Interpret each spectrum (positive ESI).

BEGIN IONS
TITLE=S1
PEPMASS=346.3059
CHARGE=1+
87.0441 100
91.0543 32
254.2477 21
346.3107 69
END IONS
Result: Fragments with one fitting formula: 91.0543 C7H7+, 87.0441 C4H7O2+. Commonly read as 91.0543 (benzyl or tropylium), though other structures fit. Ranked ion formulas (unconfirmed): C18H40N3O3+ (92% of fragment height). Retention 5.0 min.

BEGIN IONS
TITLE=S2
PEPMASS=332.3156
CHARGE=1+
85.1013 11 C6H13+
86.0601 3 C4H8NO+
88.0759 12 C4H10NO+
118.0861 5 C5H12NO2+
122.0812 27 C4H12NO3+
149.0598 9
197.1941 1
205.1416 1
284.2679 1
284.2936 7
332.3156 100 C19H42NO3+ precursor
END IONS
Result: C19H42NO3+; most likely C19H41NO3 as [M+H]+. No structure assigned. Retention 5.0 min.
Structure candidates for C19H41NO3 [M+H]+, most likely first: CCCCCCCCCCCCCCC[N+]([O-])(CCO)CCO (in silico), p=19% | none of these, p=81%

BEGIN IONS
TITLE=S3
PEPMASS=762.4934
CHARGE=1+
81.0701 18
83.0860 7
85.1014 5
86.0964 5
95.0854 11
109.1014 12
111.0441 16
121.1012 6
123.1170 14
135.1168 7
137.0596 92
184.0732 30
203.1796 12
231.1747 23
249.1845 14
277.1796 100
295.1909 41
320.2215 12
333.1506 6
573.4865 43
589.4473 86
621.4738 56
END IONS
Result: Losses from the precursor: C2H8NO4P to 621.4738. Fragments with one fitting formula: 135.1168 C10H15+, 123.1170 C9H15+, 121.1012 C9H13+, 111.0441 C6H7O2+, 109.1014 C8H13+, 95.0854 C7H11+, 86.0964 C5H12N+, 85.1014 C6H13+, 83.0860 C6H11+, 81.0701 C6H9+. Retention 5.1 min.

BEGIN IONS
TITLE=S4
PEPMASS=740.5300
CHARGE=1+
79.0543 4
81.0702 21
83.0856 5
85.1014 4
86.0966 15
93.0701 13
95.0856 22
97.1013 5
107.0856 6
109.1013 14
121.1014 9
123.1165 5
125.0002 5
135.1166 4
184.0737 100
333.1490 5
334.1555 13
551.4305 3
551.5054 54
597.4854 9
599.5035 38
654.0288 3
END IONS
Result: Fragments with one fitting formula: 121.1014 C9H13+, 109.1013 C8H13+, 107.0856 C8H11+, 95.0856 C7H11+, 93.0701 C7H9+, 86.0966 C5H12N+, 81.0702 C6H9+. Ranked ion formulas (unconfirmed): C39H75NNaO10+ (100% of fragment height). Retention 5.2 min.

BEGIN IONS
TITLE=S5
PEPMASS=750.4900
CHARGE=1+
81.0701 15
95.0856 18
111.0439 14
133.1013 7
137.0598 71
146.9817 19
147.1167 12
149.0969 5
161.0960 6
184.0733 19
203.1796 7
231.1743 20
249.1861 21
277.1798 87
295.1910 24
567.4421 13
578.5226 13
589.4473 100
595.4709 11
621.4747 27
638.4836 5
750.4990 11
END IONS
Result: Fragments with one fitting formula: 149.0969 C10H13O+, 147.1167 C11H15+, 133.1013 C10H13+, 111.0439 C6H7O2+, 95.0856 C7H11+, 81.0701 C6H9+. Ranked ion formulas (unconfirmed): C36H74NNaO11P+ (100% of fragment height). Retention 5.4 min.

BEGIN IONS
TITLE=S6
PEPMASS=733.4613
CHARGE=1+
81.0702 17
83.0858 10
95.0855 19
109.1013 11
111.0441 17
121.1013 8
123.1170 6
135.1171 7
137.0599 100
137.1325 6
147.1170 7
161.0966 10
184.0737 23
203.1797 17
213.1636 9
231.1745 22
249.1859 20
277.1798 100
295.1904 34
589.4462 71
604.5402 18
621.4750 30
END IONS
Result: Fragments with one fitting formula: 147.1170 C11H15+, 137.1325 C10H17+, 135.1171 C10H15+, 123.1170 C9H15+, 121.1013 C9H13+, 111.0441 C6H7O2+, 109.1013 C8H13+, 95.0855 C7H11+, 83.0858 C6H11+, 81.0702 C6H9+. Retention 5.4 min.

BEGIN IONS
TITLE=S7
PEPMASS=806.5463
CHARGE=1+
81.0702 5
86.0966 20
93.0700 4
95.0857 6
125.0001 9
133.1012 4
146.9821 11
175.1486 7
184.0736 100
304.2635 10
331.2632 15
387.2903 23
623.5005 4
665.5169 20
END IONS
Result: Fragments with one fitting formula: 95.0857 C7H11+, 86.0966 C5H12N+. Retention 5.4 min.

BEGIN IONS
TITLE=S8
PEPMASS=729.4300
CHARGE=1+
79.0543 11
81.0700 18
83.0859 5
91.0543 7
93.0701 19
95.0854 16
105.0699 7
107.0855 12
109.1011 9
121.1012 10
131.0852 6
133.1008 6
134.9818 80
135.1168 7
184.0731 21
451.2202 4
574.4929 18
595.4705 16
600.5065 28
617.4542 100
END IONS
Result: Fragments with one fitting formula: 135.1168 C10H15+, 133.1008 C10H13+, 131.0852 C10H11+, 121.1012 C9H13+, 109.1011 C8H13+, 107.0855 C8H11+, 105.0699 C8H9+, 95.0854 C7H11+, 93.0701 C7H9+, 91.0543 C7H7+, 83.0859 C6H11+, 81.0700 C6H9+, 79.0543 C6H7+. Retention 5.6 min.

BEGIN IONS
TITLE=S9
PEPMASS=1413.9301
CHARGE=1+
79.0545 28 C6H7+
81.0700 33 C6H9+
91.0542 26 C7H7+
93.0700 40 C7H9+
95.0857 30 C7H11+
105.0700 12 C8H9+
107.0854 21 C8H11+
109.1012 13 C8H13+
119.0857 12 C9H11+
121.1013 25 C9H13+
131.0853 11 C10H11+
134.9816 11
135.1167 15 C10H15+
145.1015 5 C11H13+
147.1169 5 C11H15+
149.1326 9 C11H17+
169.0268 4 C4H10O5P+
173.1323 5 C13H17+
261.2219 5 C18H29O+
595.3828 5
595.4727 100
617.4582 5
END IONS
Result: Tentative composition C80H135O16P2+. This ion alone may not settle the call. Retention 5.7 min.

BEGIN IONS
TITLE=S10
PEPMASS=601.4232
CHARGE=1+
79.0546 6 C6H7+
93.0700 9 C7H9+
95.0859 7 C7H11+
105.0700 9 C8H9+
107.0857 9 C8H11+
119.0851 12 C9H11+
121.1020 7 C9H13+
133.1010 11 C10H13+
145.1011 13 C11H13+
147.0802 24 C10H11O+
157.1002 8
159.1170 11 C12H15+
165.0909 59 C10H13O2+
169.1009 7 C13H13+
171.1176 7 C13H15+
185.1326 7 C14H17+
203.1435 14 C14H19O+
209.2586 7
221.1536 100 C14H21O2+
247.1701 9 C16H23O2+
521.3583 23
601.4243 9 C40H57O4+ precursor
END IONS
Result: Tentative composition C40H57O4+. Retention 5.7 min.

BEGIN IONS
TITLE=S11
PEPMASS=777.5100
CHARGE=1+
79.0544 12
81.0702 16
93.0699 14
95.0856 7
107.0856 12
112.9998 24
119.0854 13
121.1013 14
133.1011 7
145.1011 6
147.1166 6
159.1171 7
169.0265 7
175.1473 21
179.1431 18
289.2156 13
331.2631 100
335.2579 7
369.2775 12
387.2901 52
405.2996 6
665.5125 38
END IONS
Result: Fragments with one fitting formula: 159.1171 C12H15+, 147.1166 C11H15+, 145.1011 C11H13+, 133.1011 C10H13+, 121.1013 C9H13+, 119.0854 C9H11+, 107.0856 C8H11+, 95.0856 C7H11+, 93.0699 C7H9+, 81.0702 C6H9+, 79.0544 C6H7+. Retention 5.8 min.

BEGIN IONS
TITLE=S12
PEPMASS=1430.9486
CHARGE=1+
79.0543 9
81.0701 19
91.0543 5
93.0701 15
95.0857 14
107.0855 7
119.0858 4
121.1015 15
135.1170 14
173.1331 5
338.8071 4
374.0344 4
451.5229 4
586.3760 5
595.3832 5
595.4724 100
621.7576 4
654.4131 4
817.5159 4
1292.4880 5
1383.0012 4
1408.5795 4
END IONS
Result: Tentative composition C80H138NO16P2+. This ion alone may not settle the call. Much of the strong signal is not assigned to this ion. Retention 5.9 min.

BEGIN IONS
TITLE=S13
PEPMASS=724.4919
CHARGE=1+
79.0545 20 C6H7+
81.0701 21 C6H9+
91.0543 10 C7H7+
93.0700 29 C7H9+
95.0856 21 C7H11+
105.0699 8 C8H9+
107.0856 17 C8H11+
109.1012 8 C8H13+
112.9999 4 CH6O4P+
119.0856 10 C9H11+
121.1012 21 C9H13+
131.0856 8 C10H11+
133.1012 8 C10H13+
135.1168 14 C10H15+
145.1013 6 C11H13+
147.1168 5 C11H15+
149.1326 6 C11H17+
159.1168 5 C12H15+
169.0262 7 C4H10O5P+
261.2213 7 C18H29O+
317.2475 6 C21H33O2+
595.4724 100
END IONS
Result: Tentative composition C40H71NO8P+. Retention 6.3 min.

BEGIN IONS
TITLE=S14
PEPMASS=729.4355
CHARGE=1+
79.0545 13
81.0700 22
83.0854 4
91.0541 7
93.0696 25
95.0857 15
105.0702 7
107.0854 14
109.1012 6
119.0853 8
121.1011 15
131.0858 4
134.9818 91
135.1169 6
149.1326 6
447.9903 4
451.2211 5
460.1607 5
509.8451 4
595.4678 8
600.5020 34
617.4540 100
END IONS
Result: Fragments with one fitting formula: 149.1326 C11H17+, 135.1169 C10H15+, 121.1011 C9H13+, 119.0853 C9H11+, 109.1012 C8H13+, 107.0854 C8H11+, 105.0702 C8H9+, 95.0857 C7H11+, 93.0696 C7H9+, 91.0541 C7H7+, 81.0700 C6H9+, 79.0545 C6H7+. Retention 6.6 min.

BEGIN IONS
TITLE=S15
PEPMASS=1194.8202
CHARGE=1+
83.0493 8 C5H7O+
107.0492 25 C7H7O+ hydroxybenzyl
149.0600 10 C9H9O2+
163.1119 36 C11H15O+
203.1428 6 C14H19O+
205.1228 9 C13H17O2+
219.1747 100 C15H23O+ from *Cc1cc(C(C)(C)C)c(O)c(C(C)(C)C)c1
415.1761 8 C23H27O7+
471.2374 4
563.2278 44
619.2910 17
675.3554 16
729.2901 10 C41H45O12+
731.4158 13 C44H59O9+
787.4753 4
END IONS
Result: Likely Antioxidant 1010, CC(C)(C)c1cc(CCC(=O)OCC(COC(=O)CCc2cc(C(C)(C)C)c(O)c(C(C)(C)C)c2)(COC(=O)CCc2cc(C(C)(C)C)c(O)c(C(C)(C)C)c2)COC(=O)CCc2cc(C(C)(C)C)c(O)c(C(C)(C)C)c2)cc(C(C)(C)C)c1O (C73H108O12, [M+NH4]+). Retention 6.6 min.
Structure candidates for C73H108O12 [M+NH4]+, most likely first: Antioxidant 1010, CC(C)(C)c1cc(CCC(=O)OCC(COC(=O)CCc2cc(C(C)(C)C)c(O)c(C(C)(C)C)c2)(COC(=O)CCc2cc(C(C)(C)C)c(O)c(C(C)(C)C)c2)COC(=O)CCc2cc(C(C)(C)C)c(O)c(C(C)(C)C)c2)cc(C(C)(C)C)c1O, p=85% | none of these, p=15%

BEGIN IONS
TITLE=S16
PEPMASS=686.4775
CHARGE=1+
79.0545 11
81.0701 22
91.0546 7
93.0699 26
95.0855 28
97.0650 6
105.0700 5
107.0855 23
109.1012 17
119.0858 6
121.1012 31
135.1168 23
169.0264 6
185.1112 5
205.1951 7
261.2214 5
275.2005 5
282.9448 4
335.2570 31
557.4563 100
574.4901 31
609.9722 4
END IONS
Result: Fragments with one fitting formula: 135.1168 C10H15+, 121.1012 C9H13+, 119.0858 C9H11+, 109.1012 C8H13+, 107.0855 C8H11+, 105.0700 C8H9+, 97.0650 C6H9O+, 95.0855 C7H11+, 93.0699 C7H9+, 91.0546 C7H7+, 81.0701 C6H9+, 79.0545 C6H7+. Ranked ion formulas (unconfirmed): C36H68N3O7S+ (97% of fragment height). Retention 6.7 min.

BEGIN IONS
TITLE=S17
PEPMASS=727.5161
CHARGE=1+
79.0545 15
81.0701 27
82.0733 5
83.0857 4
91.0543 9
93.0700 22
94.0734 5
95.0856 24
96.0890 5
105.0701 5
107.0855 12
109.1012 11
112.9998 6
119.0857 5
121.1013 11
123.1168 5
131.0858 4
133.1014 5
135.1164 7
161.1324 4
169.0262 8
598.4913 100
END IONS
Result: Fragments with one fitting formula: 135.1164 C10H15+, 121.1013 C9H13+, 109.1012 C8H13+, 107.0855 C8H11+, 105.0701 C8H9+, 95.0856 C7H11+, 93.0700 C7H9+, 91.0543 C7H7+, 81.0701 C6H9+, 79.0545 C6H7+. Retention 6.8 min.

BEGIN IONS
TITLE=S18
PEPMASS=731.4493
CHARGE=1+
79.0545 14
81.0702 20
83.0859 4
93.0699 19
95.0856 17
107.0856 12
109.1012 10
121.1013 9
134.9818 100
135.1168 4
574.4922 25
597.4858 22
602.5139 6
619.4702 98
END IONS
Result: Fragments with one fitting formula: 121.1013 C9H13+, 109.1012 C8H13+, 107.0856 C8H11+, 95.0856 C7H11+, 93.0699 C7H9+, 81.0702 C6H9+, 79.0545 C6H7+. Retention 7.0 min.

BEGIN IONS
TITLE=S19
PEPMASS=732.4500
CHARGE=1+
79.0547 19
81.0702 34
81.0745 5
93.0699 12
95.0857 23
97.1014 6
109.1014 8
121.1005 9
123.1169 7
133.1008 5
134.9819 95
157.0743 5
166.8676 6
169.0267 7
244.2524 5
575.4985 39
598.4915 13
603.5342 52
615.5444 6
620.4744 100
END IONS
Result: Fragments with one fitting formula: 133.1008 C10H13+, 123.1169 C9H15+, 109.1014 C8H13+, 97.1014 C7H13+, 95.0857 C7H11+, 93.0699 C7H9+, 81.0702 C6H9+, 79.0547 C6H7+. Retention 7.4 min.

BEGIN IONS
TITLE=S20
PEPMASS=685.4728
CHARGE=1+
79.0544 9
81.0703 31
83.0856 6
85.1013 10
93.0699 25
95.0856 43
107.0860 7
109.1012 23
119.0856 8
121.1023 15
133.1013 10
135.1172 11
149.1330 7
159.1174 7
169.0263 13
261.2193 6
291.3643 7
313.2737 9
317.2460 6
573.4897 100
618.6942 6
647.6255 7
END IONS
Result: Fragments with one fitting formula: 159.1174 C12H15+, 149.1330 C11H17+, 135.1172 C10H15+, 133.1013 C10H13+, 119.0856 C9H11+, 109.1012 C8H13+, 107.0860 C8H11+, 95.0856 C7H11+, 93.0699 C7H9+, 85.1013 C6H13+, 83.0856 C6H11+, 81.0703 C6H9+, 79.0544 C6H7+. Retention 7.5 min.

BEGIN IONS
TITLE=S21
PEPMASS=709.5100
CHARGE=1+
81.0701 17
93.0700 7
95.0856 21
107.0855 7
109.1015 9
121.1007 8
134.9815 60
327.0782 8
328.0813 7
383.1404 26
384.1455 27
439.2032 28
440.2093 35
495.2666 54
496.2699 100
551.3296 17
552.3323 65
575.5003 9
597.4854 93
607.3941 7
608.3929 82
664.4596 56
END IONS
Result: Fragments with one fitting formula: 121.1007 C9H13+, 109.1015 C8H13+, 107.0855 C8H11+, 95.0856 C7H11+, 93.0700 C7H9+, 81.0701 C6H9+. Retention 7.6 min.

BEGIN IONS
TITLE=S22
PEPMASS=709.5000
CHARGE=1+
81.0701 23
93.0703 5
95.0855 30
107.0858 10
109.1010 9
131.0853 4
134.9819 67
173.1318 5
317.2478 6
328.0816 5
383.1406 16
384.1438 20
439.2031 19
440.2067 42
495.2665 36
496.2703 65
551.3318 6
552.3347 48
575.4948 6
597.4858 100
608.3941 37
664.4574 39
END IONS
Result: Fragments with one fitting formula: 109.1010 C8H13+, 107.0858 C8H11+, 95.0855 C7H11+, 93.0703 C7H9+, 81.0701 C6H9+. Retention 7.6 min.

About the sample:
Species: Cucumis melo
MS platform: Q Exactive
Study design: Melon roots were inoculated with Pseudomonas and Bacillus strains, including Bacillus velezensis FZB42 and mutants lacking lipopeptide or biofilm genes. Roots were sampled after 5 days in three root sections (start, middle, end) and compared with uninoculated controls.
Material: root, end section
Time: 5 days
Dataset: bacterized roots
Accession: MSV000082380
